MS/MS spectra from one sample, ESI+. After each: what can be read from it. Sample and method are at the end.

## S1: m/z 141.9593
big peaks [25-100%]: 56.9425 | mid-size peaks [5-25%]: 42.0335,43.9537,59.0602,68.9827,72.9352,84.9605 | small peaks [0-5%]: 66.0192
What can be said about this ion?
Likely inorganic or metal-containing ion. (p = 0.80). Eluted at 3.2 min.

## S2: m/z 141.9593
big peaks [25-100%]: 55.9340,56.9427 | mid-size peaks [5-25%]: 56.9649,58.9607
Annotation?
Likely inorganic or metal-containing ion. (p = 0.80). Eluted at 3.2 min.

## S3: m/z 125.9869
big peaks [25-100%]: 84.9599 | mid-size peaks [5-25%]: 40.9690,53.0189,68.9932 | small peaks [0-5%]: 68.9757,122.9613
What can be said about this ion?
Likely inorganic or metal-containing ion. This scan alone may not settle the call. (p = 0.72). Eluted at 3.2 min.

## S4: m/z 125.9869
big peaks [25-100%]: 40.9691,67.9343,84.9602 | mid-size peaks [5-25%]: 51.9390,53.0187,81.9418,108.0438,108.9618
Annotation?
Likely inorganic or metal-containing ion. (p = 0.80). Eluted at 3.2 min.

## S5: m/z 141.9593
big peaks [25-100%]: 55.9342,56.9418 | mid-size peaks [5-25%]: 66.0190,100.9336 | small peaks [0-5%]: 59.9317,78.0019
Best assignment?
Likely inorganic or metal-containing ion. (p = 0.80). Eluted at 3.2 min.

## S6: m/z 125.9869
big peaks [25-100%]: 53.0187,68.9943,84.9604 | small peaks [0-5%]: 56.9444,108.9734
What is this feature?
Likely inorganic or metal-containing ion. This scan alone may not settle the call. (p = 0.72). Eluted at 3.3 min.

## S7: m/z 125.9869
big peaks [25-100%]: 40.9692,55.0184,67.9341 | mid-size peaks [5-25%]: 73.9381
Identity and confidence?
Likely inorganic or metal-containing ion. (p = 0.80). Eluted at 3.3 min.

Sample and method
Organism: Penicillium phoeniceum
Mass spectrometer: 6545 Q-TOF LC/MS
Medium: CY30
Extract: diluted in acetonitrile
Strain: CBS 249.31
Genotype: wild type
Time: 11 days
Data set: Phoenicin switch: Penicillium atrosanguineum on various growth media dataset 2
Keywords: Penicillium, phoenicin
MassIVE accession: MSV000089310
